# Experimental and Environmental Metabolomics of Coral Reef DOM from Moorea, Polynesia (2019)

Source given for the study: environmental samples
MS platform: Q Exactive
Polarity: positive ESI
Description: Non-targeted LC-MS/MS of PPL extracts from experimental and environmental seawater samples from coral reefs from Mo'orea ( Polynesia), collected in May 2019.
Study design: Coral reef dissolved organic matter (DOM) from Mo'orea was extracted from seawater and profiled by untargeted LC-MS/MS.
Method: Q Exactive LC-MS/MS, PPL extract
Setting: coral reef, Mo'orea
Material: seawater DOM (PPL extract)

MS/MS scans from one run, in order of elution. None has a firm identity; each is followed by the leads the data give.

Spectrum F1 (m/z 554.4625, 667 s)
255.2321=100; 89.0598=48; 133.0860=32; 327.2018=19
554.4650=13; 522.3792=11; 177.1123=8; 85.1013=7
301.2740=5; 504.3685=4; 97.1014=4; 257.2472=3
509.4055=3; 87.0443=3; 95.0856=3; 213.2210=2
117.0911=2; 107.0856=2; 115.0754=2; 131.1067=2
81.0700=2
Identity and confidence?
Best ion formula, uncertain: C29H64NO8+.
Possible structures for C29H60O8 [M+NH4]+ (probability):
36% CCCCCCCCCCCCCCCOCCOCCOCCOCCOCCOCCOCCO
64% something else
Assigned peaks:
554.4650: precursor
327.2018: C14H31O8+
301.2740: C18H37O3+
255.2321: C16H31O2+
85.1013: C6H13+

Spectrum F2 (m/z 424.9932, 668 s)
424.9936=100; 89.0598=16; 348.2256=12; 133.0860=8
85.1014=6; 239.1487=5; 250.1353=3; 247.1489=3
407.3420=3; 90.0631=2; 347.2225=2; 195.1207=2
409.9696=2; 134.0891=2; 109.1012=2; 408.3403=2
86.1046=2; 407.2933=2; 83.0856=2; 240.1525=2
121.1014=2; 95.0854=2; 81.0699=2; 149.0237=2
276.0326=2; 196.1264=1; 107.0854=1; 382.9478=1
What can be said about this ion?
Low-mass fragments fit 133.0860 C6H13O3+, 121.1014 C9H13+, 109.1012 C8H13+, 107.0854 C8H11+, 95.0854 C7H11+, 89.0598 C4H9O2+, 85.1014 C6H13+, 83.0856 C6H11+, 81.0699 C6H9+. No formula scored well. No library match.

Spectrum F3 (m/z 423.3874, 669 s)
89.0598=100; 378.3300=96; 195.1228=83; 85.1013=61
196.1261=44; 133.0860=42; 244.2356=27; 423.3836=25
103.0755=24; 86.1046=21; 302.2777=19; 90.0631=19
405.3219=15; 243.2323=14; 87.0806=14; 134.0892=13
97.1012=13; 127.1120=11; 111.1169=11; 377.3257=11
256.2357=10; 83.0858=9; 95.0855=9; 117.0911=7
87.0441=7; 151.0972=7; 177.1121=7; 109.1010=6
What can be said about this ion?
Likely formula C23H48O5 ([M+NH4]+, ion C23H52NO5+). What was isolated is the M+1 isotope of that ion.

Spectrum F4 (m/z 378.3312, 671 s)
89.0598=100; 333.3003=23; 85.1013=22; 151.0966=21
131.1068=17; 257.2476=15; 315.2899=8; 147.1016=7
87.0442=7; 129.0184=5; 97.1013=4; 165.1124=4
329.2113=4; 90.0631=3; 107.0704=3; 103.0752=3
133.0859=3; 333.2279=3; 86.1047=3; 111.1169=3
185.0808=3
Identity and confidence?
Low-mass fragments fit 151.0966 C6H15O4+, 147.1016 C7H15O3+, 131.1068 C7H15O2+, 89.0598 C4H9O2+, 87.0442 C4H7O2+, 85.1013 C6H13+. No formula scored well. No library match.

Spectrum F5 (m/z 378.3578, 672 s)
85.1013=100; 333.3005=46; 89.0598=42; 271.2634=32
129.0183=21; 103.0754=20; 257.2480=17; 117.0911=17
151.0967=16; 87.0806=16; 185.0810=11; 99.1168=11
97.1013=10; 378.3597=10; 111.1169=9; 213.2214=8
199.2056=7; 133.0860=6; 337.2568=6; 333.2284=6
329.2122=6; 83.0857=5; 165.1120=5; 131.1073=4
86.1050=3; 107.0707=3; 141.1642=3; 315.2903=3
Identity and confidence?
Tentatively 2-[2-(2-pentadecoxyethoxy)ethoxy]ethanol, CCCCCCCCCCCCCCCOCCOCCOCCO or a related isomer (C21H44O4, [M+NH4]+). Class: Organooxygen compounds.
Possible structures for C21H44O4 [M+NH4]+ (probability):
27% 2-[2-(2-pentadecoxyethoxy)ethoxy]ethanol, CCCCCCCCCCCCCCCOCCOCCOCCO
73% something else
Assigned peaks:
378.3597: precursor
333.3005: C19H41O4+
199.2056: C13H27O+
165.1120: C7H17O4+
151.0967: C6H15O4+
117.0911: C6H13O2+
111.1169: C8H15+
103.0754: C5H11O2+
99.1168: C7H15+
97.1013: C7H13+
87.0806: C5H11O+
85.1013: C6H13+
83.0857: C6H11+

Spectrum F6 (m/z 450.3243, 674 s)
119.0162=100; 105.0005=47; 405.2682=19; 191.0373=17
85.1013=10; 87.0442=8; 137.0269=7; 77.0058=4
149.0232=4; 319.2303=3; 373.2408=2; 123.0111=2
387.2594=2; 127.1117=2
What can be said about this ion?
Likely formula C23H44O5S ([M+NH4]+, ion C23H48NO5S+). Class: Carboxylic acids and derivatives.
Possible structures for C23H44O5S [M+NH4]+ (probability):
14% CCCCCCCCCCCCCCCCOC(=O)CCS(=O)CCC(=O)OC (in silico)
86% something else
Assigned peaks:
405.2682: C21H41O5S+
191.0373: C7H11O4S+
137.0269: C4H9O3S+
119.0162: C4H7O2S+
105.0005: C3H5O2S+
87.0442: C4H7O2+
85.1013: C6H13+

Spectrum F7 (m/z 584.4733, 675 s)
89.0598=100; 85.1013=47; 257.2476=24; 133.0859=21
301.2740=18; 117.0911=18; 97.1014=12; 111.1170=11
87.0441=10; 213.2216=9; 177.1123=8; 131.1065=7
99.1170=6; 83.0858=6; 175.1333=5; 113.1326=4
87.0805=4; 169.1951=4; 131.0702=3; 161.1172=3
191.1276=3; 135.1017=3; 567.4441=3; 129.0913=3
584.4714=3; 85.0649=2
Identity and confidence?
Tentatively CCCCCCCCOCCOCCOCCOCCOCCOCCOCCOCCOCCCCCC or a related isomer (C30H62O9, [M+NH4]+). Class: Organooxygen compounds.
Assigned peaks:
584.4714: precursor
301.2740: C18H37O3+
257.2476: C16H33O2+
213.2216: C14H29O+
177.1123: C8H17O4+
175.1333: C9H19O3+
133.0859: C6H13O3+
131.1065: C7H15O2+
117.0911: C6H13O2+
113.1326: C8H17+
111.1170: C8H15+
99.1170: C7H15+
97.1014: C7H13+
89.0598: C4H9O2+
87.0441: C4H7O2+
85.1013: C6H13+
83.0858: C6H11+

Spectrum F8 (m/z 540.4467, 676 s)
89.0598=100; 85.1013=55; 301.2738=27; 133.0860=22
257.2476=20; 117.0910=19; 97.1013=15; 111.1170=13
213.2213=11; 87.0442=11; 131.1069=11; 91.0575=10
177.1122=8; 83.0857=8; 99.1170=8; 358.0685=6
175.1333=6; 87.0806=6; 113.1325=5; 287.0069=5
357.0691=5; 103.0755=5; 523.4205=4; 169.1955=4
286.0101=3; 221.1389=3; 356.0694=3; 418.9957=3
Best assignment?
Tentatively CCCCCCCCCCCCCCOCCOCCOCCOCCOCCOCCOCCO or a related isomer (C28H58O8, [M+NH4]+).
Possible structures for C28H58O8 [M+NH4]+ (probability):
16% CCCCCCCCCCCCCCOCCOCCOCCOCCOCCOCCOCCO
6% CCCCCCCCCCCCOCC(C)OCC(C)OCCOCCOCCOCCOCCO
78% something else
Assigned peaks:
523.4205: C28H59O8+
257.2476: C16H33O2+
213.2213: C14H29O+
175.1333: C9H19O3+
169.1955: C12H25+
131.1069: C7H15O2+
117.0910: C6H13O2+
113.1325: C8H17+
111.1170: C8H15+
103.0755: C5H11O2+
99.1170: C7H15+
97.1013: C7H13+
87.0806: C5H11O+
87.0442: C4H7O2+
85.1013: C6H13+
83.0857: C6H11+

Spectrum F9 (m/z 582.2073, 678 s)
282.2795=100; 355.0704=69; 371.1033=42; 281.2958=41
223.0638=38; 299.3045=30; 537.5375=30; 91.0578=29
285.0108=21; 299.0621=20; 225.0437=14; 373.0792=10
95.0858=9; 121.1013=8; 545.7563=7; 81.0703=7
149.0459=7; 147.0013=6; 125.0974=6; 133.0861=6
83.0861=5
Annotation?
Reads as siloxane background ion.

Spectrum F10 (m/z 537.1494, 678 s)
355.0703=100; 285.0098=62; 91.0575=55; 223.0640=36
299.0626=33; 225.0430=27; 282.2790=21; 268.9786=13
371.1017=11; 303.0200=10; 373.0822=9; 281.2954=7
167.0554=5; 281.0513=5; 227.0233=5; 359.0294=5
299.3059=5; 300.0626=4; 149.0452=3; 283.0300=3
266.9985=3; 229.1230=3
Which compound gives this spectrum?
Reads as siloxane background ion.

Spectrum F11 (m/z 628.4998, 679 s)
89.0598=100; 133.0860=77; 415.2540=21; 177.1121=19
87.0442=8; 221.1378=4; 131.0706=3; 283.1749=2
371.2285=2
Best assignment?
Tentatively CCCCCCCCCCCCCCOCCOCCOCCOCCOCCOCCOCCOCCOCCO or a related isomer (C32H66O10, [M+NH4]+). Class: Organooxygen compounds.
Possible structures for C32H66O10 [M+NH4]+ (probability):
66% CCCCCCCCCCCCCCOCCOCCOCCOCCOCCOCCOCCOCCOCCO
34% something else
Assigned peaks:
415.2540: C18H39O10+
221.1378: C10H21O5+
177.1121: C8H17O4+
133.0860: C6H13O3+
89.0598: C4H9O2+
87.0442: C4H7O2+

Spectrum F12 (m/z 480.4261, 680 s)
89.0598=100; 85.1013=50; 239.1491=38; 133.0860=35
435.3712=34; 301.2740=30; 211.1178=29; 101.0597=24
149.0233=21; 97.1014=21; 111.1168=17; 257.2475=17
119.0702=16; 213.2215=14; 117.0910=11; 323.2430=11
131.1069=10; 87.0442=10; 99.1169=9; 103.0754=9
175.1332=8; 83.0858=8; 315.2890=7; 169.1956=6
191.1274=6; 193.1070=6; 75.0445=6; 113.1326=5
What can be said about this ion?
Tentatively 2-[2-[2-[2-(2-hexadecoxyethoxy)ethoxy]ethoxy]ethoxy]ethanol, CCCCCCCCCCCCCCCCOCCOCCOCCOCCOCCO or a related isomer (C26H54O6, [M+NH4]+). Class: Organooxygen compounds.
Possible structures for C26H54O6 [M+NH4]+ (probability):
27% 2-[2-[2-[2-(2-hexadecoxyethoxy)ethoxy]ethoxy]ethoxy]ethanol, CCCCCCCCCCCCCCCCOCCOCCOCCOCCOCCO
73% something else
Assigned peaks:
323.2430: C16H35O6+
257.2475: C16H33O2+
239.1491: C10H23O6+
213.2215: C14H29O+
211.1178: C8H19O6+
193.1070: C8H17O5+
191.1274: C9H19O4+
175.1332: C9H19O3+
169.1956: C12H25+
131.1069: C7H15O2+
119.0702: C5H11O3+
117.0910: C6H13O2+
113.1326: C8H17+
111.1168: C8H15+
103.0754: C5H11O2+
101.0597: C5H9O2+
99.1169: C7H15+
97.1014: C7H13+
87.0442: C4H7O2+
85.1013: C6H13+
83.0858: C6H11+
75.0445: C3H7O2+

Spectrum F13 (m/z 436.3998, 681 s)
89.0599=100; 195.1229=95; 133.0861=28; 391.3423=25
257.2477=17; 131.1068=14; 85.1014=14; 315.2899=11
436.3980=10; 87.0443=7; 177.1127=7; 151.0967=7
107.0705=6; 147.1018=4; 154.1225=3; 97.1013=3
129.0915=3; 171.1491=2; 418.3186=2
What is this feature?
Tentatively 2-[2-[2-(2-hexadecoxyethoxy)ethoxy]ethoxy]ethanol, CCCCCCCCCCCCCCCCOCCOCCOCCOCCO or a related isomer (C24H50O5, [M+NH4]+). Class: Organooxygen compounds.
Possible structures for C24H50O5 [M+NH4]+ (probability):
62% 2-[2-[2-(2-hexadecoxyethoxy)ethoxy]ethoxy]ethanol, CCCCCCCCCCCCCCCCOCCOCCOCCOCCO
38% something else
Assigned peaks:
436.3980: precursor
391.3423: C22H47O5+
195.1229: C8H19O5+
151.0967: C6H15O4+
131.1068: C7H15O2+
107.0705: C4H11O3+
87.0443: C4H7O2+
85.1014: C6H13+

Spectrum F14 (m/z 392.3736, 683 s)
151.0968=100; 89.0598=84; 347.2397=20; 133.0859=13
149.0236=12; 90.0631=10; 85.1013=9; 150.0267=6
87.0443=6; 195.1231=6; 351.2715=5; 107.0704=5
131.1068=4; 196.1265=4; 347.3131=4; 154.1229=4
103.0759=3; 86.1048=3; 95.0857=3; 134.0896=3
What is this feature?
Likely formula C22H46O4 ([M+NH4]+, ion C22H50NO4+).
Possible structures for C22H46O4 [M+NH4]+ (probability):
54% 2-[2-(2-hexadecoxyethoxy)ethoxy]ethanol, CCCCCCCCCCCCCCCCOCCOCCOCCO
46% something else
Assigned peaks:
151.0968: C6H15O4+
131.1068: C7H15O2+
107.0704: C4H11O3+
87.0443: C4H7O2+
85.1013: C6H13+

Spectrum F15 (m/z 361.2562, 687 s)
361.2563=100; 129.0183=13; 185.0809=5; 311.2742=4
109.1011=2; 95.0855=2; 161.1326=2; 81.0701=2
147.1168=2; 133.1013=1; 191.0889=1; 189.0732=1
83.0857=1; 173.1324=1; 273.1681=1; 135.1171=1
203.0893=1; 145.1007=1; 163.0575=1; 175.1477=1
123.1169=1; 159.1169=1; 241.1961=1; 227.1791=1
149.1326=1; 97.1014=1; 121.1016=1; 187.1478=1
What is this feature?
Low-mass fragments fit 173.1324 C13H17+, 161.1326 C12H17+, 159.1169 C12H15+, 149.1326 C11H17+, 147.1168 C11H15+, 135.1171 C10H15+, 133.1013 C10H13+, 129.0183 C5H5O4+, 123.1169 C9H15+, 121.1016 C9H13+, 109.1011 C8H13+, 97.1014 C7H13+, 95.0855 C7H11+, 83.0857 C6H11+, 81.0701 C6H9+. No formula scored well. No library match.

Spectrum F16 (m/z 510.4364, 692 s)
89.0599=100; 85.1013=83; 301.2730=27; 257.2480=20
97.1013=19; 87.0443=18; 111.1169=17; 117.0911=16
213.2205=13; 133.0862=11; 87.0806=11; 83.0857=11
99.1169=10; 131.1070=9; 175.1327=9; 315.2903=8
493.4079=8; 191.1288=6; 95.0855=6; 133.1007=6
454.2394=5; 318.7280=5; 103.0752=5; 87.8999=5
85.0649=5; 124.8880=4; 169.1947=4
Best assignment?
Tentatively CCCCCCCCCCCCCCCOCCOCCOCCOCCOCCOCCO or a related isomer (C27H56O7, [M+NH4]+). Class: Organooxygen compounds.
Assigned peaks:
257.2480: C16H33O2+
213.2205: C14H29O+
191.1288: C9H19O4+
175.1327: C9H19O3+
169.1947: C12H25+
133.1007: C10H13+
131.1070: C7H15O2+
117.0911: C6H13O2+
111.1169: C8H15+
103.0752: C5H11O2+
99.1169: C7H15+
97.1013: C7H13+
95.0855: C7H11+
87.0806: C5H11O+
87.0443: C4H7O2+
85.1013: C6H13+
85.0649: C5H9O+
83.0857: C6H11+

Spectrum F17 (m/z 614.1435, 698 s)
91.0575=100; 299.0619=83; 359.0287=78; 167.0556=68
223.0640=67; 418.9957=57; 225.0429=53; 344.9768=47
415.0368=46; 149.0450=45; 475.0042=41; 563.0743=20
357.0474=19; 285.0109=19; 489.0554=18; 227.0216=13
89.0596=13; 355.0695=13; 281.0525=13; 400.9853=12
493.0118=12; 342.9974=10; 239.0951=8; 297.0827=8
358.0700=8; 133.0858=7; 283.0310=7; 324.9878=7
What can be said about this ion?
Low-mass fragments fit 149.0450 C5H9O5+, 133.0858 C6H13O3+, 89.0596 C4H9O2+. No formula scored well. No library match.

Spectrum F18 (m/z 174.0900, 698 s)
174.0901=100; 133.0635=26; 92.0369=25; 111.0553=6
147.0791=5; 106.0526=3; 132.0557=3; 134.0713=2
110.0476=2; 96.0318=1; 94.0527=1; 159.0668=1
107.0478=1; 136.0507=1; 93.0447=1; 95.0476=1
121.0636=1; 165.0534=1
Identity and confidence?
Neutral losses: HCN to 147.0791. Low-mass fragments fit 134.0713 C7H8N3+, 132.0557 C7H6N3+. No formula scored well. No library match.

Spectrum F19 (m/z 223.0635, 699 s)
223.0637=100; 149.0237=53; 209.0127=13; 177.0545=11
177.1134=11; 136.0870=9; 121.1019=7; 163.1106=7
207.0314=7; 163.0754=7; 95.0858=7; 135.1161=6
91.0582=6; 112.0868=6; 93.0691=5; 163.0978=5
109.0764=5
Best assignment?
Low-mass fragments fit 163.0978 C8H11N4+, 136.0870 C7H10N3+, 109.0764 C6H9N2+, 95.0858 C7H11+. No formula scored well. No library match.
